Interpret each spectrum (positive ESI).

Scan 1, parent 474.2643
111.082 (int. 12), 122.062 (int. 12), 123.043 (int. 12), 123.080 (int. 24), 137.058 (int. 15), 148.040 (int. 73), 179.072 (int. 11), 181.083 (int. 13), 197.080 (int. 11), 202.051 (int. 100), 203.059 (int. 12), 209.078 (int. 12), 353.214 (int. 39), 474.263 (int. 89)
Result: Ion formula probably C30H36NO4+. Confidence 0.56. RT 4.9 min.
Fragment ions: m/z 148.040 C8H6NO2+; m/z 202.051 C11H8NO3+; m/z 474.263 precursor
Candidates for C30H35NO4 [M+H]+, with the chance of each: decaturin D, CC1=CCC2C3(C)CCC(=O)C(C)(C)C3CCC2(C)C12Cc1c(cc(-c3cccnc3)oc1=O)O2 (10%); something else (90%)

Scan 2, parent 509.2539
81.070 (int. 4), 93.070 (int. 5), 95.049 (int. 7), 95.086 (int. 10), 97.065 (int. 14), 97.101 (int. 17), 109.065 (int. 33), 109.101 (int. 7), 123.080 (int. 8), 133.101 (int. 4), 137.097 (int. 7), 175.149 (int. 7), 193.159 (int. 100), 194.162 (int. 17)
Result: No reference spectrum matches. Candidate ion formulas, none certain: C30H37O7+ (score 0.51, explains 90%). Under C30H37O7+: fragments: 193.159 C13H21O+, 175.149 C13H19+, 137.097 C9H13O+, 133.101 C10H13+, 109.101 C8H13+, 109.065 C7H9O+, 97.101 C7H13+, 97.065 C6H9O+, 95.086 C7H11+, 95.049 C6H7O+, 93.070 C7H9+. RT 5.4 min.

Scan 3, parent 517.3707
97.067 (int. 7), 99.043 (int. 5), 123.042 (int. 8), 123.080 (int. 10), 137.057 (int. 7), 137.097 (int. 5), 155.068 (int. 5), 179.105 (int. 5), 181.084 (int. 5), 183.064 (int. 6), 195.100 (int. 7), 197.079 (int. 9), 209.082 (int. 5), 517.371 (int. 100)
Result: Ion formula probably C26H54NaO8+. Another ion of the same compound would help confirm this. Confidence 0.74. RT 5.6 min.
Fragment ions: m/z 99.043 C5H7O2+; m/z 155.068 C6H12NaO3+; m/z 179.105 C11H15O2+; m/z 517.371 precursor

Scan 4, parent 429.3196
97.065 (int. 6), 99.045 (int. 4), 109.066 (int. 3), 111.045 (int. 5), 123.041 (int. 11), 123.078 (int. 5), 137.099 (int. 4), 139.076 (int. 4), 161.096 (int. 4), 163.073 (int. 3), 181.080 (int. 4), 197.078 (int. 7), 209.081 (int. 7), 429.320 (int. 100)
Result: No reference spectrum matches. Formula: undetermined. By mass alone: 99.045 C5H7O2+. RT 5.6 min.

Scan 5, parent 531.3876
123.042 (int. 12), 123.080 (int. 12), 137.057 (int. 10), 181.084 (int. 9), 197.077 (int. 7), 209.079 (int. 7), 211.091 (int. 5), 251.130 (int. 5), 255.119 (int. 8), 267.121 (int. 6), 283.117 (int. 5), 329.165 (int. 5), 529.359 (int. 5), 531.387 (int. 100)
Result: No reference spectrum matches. Formula: undetermined. RT 5.8 min.

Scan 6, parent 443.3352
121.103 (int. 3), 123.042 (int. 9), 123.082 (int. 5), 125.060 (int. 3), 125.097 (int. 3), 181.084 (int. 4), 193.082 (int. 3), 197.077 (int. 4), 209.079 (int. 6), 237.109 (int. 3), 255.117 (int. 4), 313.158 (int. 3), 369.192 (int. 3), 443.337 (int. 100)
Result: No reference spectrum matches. Formula: undetermined. By mass alone: 125.097 C8H13O+, 125.060 C7H9O2+. RT 5.8 min.

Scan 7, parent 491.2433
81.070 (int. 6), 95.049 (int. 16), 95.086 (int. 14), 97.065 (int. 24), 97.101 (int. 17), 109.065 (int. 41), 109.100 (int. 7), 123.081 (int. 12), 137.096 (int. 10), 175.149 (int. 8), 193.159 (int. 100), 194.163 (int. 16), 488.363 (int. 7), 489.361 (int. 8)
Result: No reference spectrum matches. Formula: undetermined. By mass alone: 109.065 C7H9O+, 97.101 C7H13+, 95.086 C7H11+, 81.070 C6H9+. RT 5.9 min.

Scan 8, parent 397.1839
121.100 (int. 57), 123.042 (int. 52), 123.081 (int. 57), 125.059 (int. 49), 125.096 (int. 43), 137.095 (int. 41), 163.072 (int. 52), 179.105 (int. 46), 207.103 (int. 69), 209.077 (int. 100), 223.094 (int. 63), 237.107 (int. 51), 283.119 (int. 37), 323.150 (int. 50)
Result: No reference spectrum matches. Formula: undetermined. RT 5.9 min.

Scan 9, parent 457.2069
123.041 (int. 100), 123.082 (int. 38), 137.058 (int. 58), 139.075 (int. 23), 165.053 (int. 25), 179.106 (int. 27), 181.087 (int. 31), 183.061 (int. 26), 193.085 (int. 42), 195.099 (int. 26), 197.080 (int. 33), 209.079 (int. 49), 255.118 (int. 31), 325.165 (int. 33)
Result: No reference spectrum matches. Formula: undetermined. Precursor loses C5H8O4 to 325.165. RT 6.0 min.

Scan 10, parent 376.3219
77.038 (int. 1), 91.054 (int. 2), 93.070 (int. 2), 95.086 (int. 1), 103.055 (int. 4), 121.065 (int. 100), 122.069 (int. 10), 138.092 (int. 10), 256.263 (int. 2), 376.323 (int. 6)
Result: Likely N-[2-(4-hydroxyphenyl)ethyl]hexadecanamide, CCCCCCCCCCCCCCCC(=O)NCCc1ccc(O)cc1 or a close isomer (C24H41NO2, [M+H]+). Likely class: Phenols. Confidence 0.84. RT 6.1 min.
Fragment ions: m/z 138.092 C8H12NO+; m/z 376.323 precursor
Candidates for C24H41NO2 [M+H]+, with the chance of each: N-[2-(4-hydroxyphenyl)ethyl]hexadecanamide, CCCCCCCCCCCCCCCC(=O)NCCc1ccc(O)cc1 (48%); something else (52%)

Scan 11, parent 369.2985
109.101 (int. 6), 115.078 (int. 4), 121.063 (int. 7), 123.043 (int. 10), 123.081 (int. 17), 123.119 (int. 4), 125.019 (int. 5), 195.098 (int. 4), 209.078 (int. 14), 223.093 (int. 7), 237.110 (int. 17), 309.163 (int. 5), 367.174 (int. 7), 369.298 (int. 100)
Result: Ion formula probably C22H41O4+. This scan alone may not settle the call. RT 6.1 min.

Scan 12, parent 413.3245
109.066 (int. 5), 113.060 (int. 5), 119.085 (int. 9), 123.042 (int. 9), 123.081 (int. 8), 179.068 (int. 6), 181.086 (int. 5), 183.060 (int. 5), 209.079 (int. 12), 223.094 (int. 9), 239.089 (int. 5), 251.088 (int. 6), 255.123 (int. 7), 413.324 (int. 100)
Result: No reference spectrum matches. Formula: undetermined. By mass alone: 119.085 C9H11+, 113.060 C6H9O2+. RT 6.1 min.

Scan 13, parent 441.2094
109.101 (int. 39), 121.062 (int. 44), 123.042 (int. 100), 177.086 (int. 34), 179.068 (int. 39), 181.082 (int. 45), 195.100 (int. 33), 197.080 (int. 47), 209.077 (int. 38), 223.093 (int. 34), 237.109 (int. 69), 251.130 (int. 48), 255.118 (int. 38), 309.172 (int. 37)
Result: C20H34NaO9+; most likely C20H34O9 as [M+Na]+. No structure assigned. Confidence 0.80. RT 6.3 min.
Fragment ions: m/z 109.101 C8H13+

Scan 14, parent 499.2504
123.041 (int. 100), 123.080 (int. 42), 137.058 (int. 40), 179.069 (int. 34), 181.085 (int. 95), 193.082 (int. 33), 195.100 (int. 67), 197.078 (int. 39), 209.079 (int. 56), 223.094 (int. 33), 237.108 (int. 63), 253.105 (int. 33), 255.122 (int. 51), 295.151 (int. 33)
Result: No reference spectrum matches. Candidate ion formulas, none certain: C23H40NaO10+ (score 0.14, explains 100%). RT 6.6 min.

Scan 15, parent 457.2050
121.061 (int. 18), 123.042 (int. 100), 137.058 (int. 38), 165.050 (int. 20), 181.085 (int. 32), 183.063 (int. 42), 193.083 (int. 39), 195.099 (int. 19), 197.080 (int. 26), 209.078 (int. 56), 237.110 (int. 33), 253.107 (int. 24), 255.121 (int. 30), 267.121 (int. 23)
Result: C20H34NaO10+; most likely C20H34O10 as [M+Na]+. No structure assigned. This scan alone may not settle the call. Confidence 0.78. RT 6.7 min.
Fragment ions: m/z 253.107 C13H17O5+

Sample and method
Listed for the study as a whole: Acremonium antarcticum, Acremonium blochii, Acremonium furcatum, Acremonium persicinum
MS platform: impact HD
Preparation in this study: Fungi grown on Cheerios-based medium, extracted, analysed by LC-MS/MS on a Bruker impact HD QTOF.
Sample metadata: method: LC-MS/MS, Bruker impact HD; medium: Cheerios-based medium
Data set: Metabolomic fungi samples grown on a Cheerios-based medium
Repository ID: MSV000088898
